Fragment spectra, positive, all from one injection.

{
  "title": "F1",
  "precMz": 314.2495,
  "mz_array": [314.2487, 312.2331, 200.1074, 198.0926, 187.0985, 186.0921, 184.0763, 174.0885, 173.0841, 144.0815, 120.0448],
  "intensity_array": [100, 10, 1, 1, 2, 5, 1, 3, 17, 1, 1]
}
[M+H]+ of C21H31NO; probably 3-methyl-2-undecyl-1H-quinolin-4-one, CCCCCCCCCCCc1[nH]c2ccccc2c(=O)c1C or a near isomer. Class: Quinolines and derivatives. It comes off at 13.1 min.
Peaks:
- 144.0815 C10H10N+
- 173.0841 C11H11NO+•
- 186.0921 C12H12NO+
- 200.1074 C13H14NO+
- 314.2487 C21H32NO+ precursor
Possible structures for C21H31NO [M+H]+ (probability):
- 70% 3-methyl-2-undecyl-1H-quinolin-4-one, CCCCCCCCCCCc1[nH]c2ccccc2c(=O)c1C
- 30% something else

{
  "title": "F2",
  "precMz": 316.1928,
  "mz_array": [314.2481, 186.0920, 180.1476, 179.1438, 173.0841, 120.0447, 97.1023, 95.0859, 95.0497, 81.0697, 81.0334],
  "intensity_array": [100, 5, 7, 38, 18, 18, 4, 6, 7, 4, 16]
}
Ion C19H26NO3+, likely [M+H]+ of C19H25NO3; structure open. It comes off at 13.6 min.

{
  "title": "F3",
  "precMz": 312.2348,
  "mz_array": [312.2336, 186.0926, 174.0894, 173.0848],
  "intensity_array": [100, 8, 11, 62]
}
Tentative composition C21H30NO+. This scan alone may not settle the call. It comes off at 13.6 min.

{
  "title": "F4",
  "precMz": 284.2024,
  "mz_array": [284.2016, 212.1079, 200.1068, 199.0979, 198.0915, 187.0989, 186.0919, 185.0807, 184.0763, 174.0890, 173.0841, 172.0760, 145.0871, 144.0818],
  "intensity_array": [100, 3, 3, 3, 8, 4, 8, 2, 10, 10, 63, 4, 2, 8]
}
Tentatively 3-methyl-2-[(E)-non-2-enyl]-1H-quinolin-4-one, CCCCCCC=CCc1[nH]c2ccccc2c(=O)c1C (C19H25NO, [M+H]+). It comes off at 13.8 min.
Peaks:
- 144.0818 C10H10N+
- 172.0760 C11H10NO+
- 173.0841 C11H11NO+•
- 184.0763 C12H10NO+
- 186.0919 C12H12NO+ loss of C7H14
- 198.0915 C13H12NO+ loss of C6H14
- 200.1068 C13H14NO+ loss of C6H12
- 212.1079 C14H14NO+ loss of C5H12
- 284.2016 C19H26NO+ precursor
Possible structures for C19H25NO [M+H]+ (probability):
- 62% 3-methyl-2-[(E)-non-2-enyl]-1H-quinolin-4-one, CCCCCCC=CCc1[nH]c2ccccc2c(=O)c1C
- 6% 2-methyl-3-[(Z)-non-2-enyl]-1H-quinolin-4-one, CCCCCCC=CCc1c(C)[nH]c2ccccc2c1=O
- 32% something else

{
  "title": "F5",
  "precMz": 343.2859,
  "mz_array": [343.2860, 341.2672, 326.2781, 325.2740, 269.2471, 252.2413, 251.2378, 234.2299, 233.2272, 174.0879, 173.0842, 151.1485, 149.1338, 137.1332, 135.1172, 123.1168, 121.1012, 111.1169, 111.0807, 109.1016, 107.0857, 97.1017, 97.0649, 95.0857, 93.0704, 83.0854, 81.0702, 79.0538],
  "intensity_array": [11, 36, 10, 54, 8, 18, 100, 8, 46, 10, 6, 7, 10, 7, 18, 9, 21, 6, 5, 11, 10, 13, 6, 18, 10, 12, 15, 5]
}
Ion C20H39O4+, likely [M+H]+ of C20H38O4; structure open. Class: Glycerolipids. It comes off at 14.2 min.
Peaks:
- 79.0538 C6H7+
- 81.0702 C6H9+
- 83.0854 C6H11+
- 93.0704 C7H9+
- 95.0857 C7H11+
- 97.0649 C6H9O+
- 97.1017 C7H13+
- 107.0857 C8H11+
- 109.1016 C8H13+
- 111.0807 C7H11O+
- 111.1169 C8H15+
- 121.1012 C9H13+
- 123.1168 C9H15+
- 135.1172 C10H15+
- 137.1332 C10H17+
- 151.1485 C11H19+
- 233.2272 C17H29+
- 251.2378 C17H31O+ loss of C3H8O3
- 269.2471 C17H33O2+ loss of C3H6O2
- 325.2740 C20H37O3+ loss of H2O
- 343.2860 C20H39O4+ precursor

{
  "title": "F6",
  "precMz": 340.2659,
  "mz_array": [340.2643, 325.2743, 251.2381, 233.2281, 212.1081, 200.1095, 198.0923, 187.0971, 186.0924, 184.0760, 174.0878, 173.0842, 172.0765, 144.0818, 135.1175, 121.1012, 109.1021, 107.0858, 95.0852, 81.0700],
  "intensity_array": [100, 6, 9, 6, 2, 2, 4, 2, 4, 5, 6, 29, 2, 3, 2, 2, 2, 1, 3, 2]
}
Ion C23H34NO+, likely [M+H]+ of C23H33NO; structure open. This scan alone may not settle the call. It comes off at 14.2 min.
Peaks:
- 81.0700 C6H9+
- 95.0852 C7H11+
- 107.0858 C8H11+
- 109.1021 C8H13+
- 121.1012 C9H13+
- 135.1175 C10H15+
- 172.0765 C11H10NO+
- 173.0842 C11H11NO+•
- 184.0760 C12H10NO+
- 186.0924 C12H12NO+
- 198.0923 C13H12NO+
- 212.1081 C14H14NO+
- 251.2381 C17H31O+ loss of C6H3N
- 340.2643 C23H34NO+ precursor
Possible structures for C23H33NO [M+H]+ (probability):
- 28% 1-methyl-2-[(Z)-tridec-3-enyl]quinolin-4-one, CCCCCCCCCC=CCCc1cc(=O)c2ccccc2n1C
- 5% CCCCCCCCCCC=CCc1[nH]c2ccccc2c(=O)c1C (in silico)
- 4% 1-methyl-8-[(E)-tridec-2-enyl]quinolin-4-one, CCCCCCCCCCC=CCc1cccc2c(=O)ccn(C)c12
- 63% something else

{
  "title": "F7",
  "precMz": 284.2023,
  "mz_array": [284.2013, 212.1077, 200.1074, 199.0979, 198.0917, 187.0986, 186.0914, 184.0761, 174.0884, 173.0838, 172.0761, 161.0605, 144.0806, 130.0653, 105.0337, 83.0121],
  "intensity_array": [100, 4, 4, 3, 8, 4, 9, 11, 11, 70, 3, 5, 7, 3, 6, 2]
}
Tentatively 3-methyl-2-[(E)-non-2-enyl]-1H-quinolin-4-one, CCCCCCC=CCc1[nH]c2ccccc2c(=O)c1C (C19H25NO, [M+H]+). It comes off at 14.3 min.
Peaks:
- 105.0337 C7H5O+
- 144.0806 C10H10N+
- 172.0761 C11H10NO+
- 173.0838 C11H11NO+•
- 184.0761 C12H10NO+
- 186.0914 C12H12NO+ loss of C7H14
- 198.0917 C13H12NO+ loss of C6H14
- 200.1074 C13H14NO+ loss of C6H12
- 212.1077 C14H14NO+ loss of C5H12
- 284.2013 C19H26NO+ precursor
Possible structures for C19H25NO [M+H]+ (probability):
- 62% 3-methyl-2-[(E)-non-2-enyl]-1H-quinolin-4-one, CCCCCCC=CCc1[nH]c2ccccc2c(=O)c1C
- 6% 2-methyl-3-[(Z)-non-2-enyl]-1H-quinolin-4-one, CCCCCCC=CCc1c(C)[nH]c2ccccc2c1=O
- 32% something else

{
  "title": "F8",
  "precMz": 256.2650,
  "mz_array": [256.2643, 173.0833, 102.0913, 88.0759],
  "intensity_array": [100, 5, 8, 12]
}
Tentatively Palmitamide, CCCCCCCCCCCCCCCC(N)=O or a related isomer (C16H33NO, [M+H]+). It comes off at 14.4 min.
Peaks:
- 88.0759 C4H10NO+
- 102.0913 C5H12NO+
- 256.2643 C16H34NO+ precursor
Possible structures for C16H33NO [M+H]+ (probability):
- 34% Palmitamide, CCCCCCCCCCCCCCCC(N)=O
- 7% N-(12-methyltridecyl)acetamide, CC(=O)NCCCCCCCCCCCC(C)C
- 6% N-tetradecylacetamide, CCCCCCCCCCCCCCNC(C)=O
- 53% something else

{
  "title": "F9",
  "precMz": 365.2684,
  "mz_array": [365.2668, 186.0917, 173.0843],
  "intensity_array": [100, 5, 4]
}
The ion is C20H38NaO4+. This ion alone may not settle the call. It comes off at 14.4 min.

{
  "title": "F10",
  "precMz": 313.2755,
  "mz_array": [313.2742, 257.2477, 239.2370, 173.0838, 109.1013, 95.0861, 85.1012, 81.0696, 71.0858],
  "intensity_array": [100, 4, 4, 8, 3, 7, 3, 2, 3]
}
The ion is C19H37O3+. Class: Glycerolipids. It comes off at 14.7 min.
Peaks:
- 71.0858 C5H11+
- 81.0696 C6H9+
- 85.1012 C6H13+
- 95.0861 C7H11+
- 109.1013 C8H13+
- 239.2370 C16H31O+ loss of C3H6O2
- 257.2477 C16H33O2+ loss of C3H4O
- 313.2742 C19H37O3+ precursor

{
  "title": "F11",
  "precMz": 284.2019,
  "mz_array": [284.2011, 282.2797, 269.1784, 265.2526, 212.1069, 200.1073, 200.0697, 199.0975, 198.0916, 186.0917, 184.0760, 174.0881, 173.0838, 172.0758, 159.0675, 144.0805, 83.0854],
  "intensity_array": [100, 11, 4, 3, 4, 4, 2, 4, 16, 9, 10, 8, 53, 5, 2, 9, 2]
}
Tentatively 3-methyl-2-[(E)-non-2-enyl]-1H-quinolin-4-one, CCCCCCC=CCc1[nH]c2ccccc2c(=O)c1C (C19H25NO, [M+H]+). Class: Quinolines and derivatives. It comes off at 14.8 min.
Peaks:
- 144.0805 C10H10N+
- 172.0758 C11H10NO+
- 173.0838 C11H11NO+•
- 184.0760 C12H10NO+
- 186.0917 C12H12NO+ loss of C7H14
- 198.0916 C13H12NO+ loss of C6H14
- 200.1073 C13H14NO+ loss of C6H12
- 212.1069 C14H14NO+ loss of C5H12
- 284.2011 C19H26NO+ precursor
Possible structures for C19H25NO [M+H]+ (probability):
- 60% 3-methyl-2-[(E)-non-2-enyl]-1H-quinolin-4-one, CCCCCCC=CCc1[nH]c2ccccc2c(=O)c1C
- 6% 2-methyl-3-[(Z)-non-2-enyl]-1H-quinolin-4-one, CCCCCCC=CCc1c(C)[nH]c2ccccc2c1=O
- 34% something else

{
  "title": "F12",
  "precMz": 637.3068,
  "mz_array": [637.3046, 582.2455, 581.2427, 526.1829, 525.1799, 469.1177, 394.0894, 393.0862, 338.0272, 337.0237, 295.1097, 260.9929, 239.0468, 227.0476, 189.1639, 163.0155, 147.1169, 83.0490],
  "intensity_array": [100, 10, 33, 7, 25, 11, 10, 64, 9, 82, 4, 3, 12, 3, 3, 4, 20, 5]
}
Tentative composition C33H51O8P2+. It comes off at 15.7 min.
Peaks:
- 83.0490 C5H7O+
- 147.1169 C11H15+
- 163.0155 C5H8O4P+
- 239.0468 C11H12O4P+
- 295.1097 C15H20O4P+
- 337.0237 C11H15O8P2+
- 393.0862 C15H23O8P2+
- 469.1177 C21H27O8P2+
- 525.1799 C25H35O8P2+
- 581.2427 C29H43O8P2+ loss of C4H8
- 637.3046 C33H51O8P2+ precursor
Possible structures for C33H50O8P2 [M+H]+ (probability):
- 47% CC(C)(C)c1ccc(OP2(=O)OCC3(CO2)COP(=O)(Oc2ccc(C(C)(C)C)cc2C(C)(C)C)OC3)c(C(C)(C)C)c1
- 53% something else

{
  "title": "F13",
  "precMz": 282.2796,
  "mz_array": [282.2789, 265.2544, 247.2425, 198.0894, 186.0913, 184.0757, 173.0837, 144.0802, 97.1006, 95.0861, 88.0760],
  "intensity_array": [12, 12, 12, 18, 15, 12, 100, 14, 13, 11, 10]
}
Tentative composition C18H36NO+. The call may need more than this one scan. Some main peaks are unassigned, so the spectrum may be mixed. It comes off at 16.0 min.

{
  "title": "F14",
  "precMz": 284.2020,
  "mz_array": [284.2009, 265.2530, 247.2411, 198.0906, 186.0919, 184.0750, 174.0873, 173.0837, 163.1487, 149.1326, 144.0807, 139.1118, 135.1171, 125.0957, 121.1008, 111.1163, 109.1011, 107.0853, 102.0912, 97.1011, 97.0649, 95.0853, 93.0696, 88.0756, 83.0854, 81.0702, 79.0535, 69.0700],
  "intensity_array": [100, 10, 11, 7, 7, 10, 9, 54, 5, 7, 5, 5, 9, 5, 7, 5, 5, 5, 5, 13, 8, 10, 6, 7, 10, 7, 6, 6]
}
Ion C19H26NO+, likely [M+H]+ of C19H25NO; structure open. It comes off at 16.0 min.
Peaks:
- 69.0700 C5H9+
- 79.0535 C6H7+
- 81.0702 C6H9+
- 83.0854 C6H11+
- 88.0756 C4H10NO+
- 93.0696 C7H9+
- 95.0853 C7H11+
- 97.0649 C6H9O+
- 97.1011 C7H13+
- 102.0912 C5H12NO+
- 107.0853 C8H11+
- 109.1011 C8H13+
- 111.1163 C8H15+
- 121.1008 C9H13+
- 125.0957 C8H13O+
- 135.1171 C10H15+
- 139.1118 C9H15O+
- 144.0807 C10H10N+
- 149.1326 C11H17+
- 163.1487 C12H19+
- 173.0837 C11H11NO+•
- 184.0750 C12H10NO+
- 186.0919 C12H12NO+ loss of C7H14
- 198.0906 C13H12NO+ loss of C6H14
- 284.2009 C19H26NO+ precursor
Possible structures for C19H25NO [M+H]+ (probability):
- 22% 3-methyl-2-[(E)-non-2-enyl]-1H-quinolin-4-one, CCCCCCC=CCc1[nH]c2ccccc2c(=O)c1C
- 4% 3-methyl-2-[(E)-non-1-enyl]-1H-quinolin-4-one, CCCCCCCC=Cc1[nH]c2ccccc2c(=O)c1C
- 4% 3-methyl-2-[(E)-non-2-enyl]-3H-quinolin-4-one, CCCCCCC=CCC1=Nc2ccccc2C(=O)C1C
- 70% something else

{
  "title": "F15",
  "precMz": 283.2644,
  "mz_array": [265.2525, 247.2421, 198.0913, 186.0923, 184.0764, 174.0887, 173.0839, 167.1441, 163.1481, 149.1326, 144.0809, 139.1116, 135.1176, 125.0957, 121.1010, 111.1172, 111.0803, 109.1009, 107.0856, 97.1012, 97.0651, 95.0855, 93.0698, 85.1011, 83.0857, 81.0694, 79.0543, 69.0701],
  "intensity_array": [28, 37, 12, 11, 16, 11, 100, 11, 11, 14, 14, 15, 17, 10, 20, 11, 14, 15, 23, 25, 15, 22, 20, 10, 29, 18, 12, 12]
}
Ion C18H35O2+, likely [M+H]+ of C18H34O2; structure open. It comes off at 16.1 min.
Peaks:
- 69.0701 C5H9+
- 79.0543 C6H7+
- 81.0694 C6H9+
- 83.0857 C6H11+
- 85.1011 C6H13+
- 93.0698 C7H9+
- 95.0855 C7H11+
- 97.0651 C6H9O+
- 97.1012 C7H13+
- 107.0856 C8H11+
- 109.1009 C8H13+
- 111.0803 C7H11O+
- 111.1172 C8H15+
- 121.1010 C9H13+
- 125.0957 C8H13O+
- 135.1176 C10H15+
- 139.1116 C9H15O+
- 149.1326 C11H17+
- 247.2421 C18H31+ loss of 2 H2O
- 265.2525 C18H33O+ loss of H2O

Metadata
Organism or sample type: Burkholderia thailandensis
Instrument: impact II
Sample metadata: material: bacterial culture extract
Keywords: microbeMAAST, Burkholderia, Virbrio
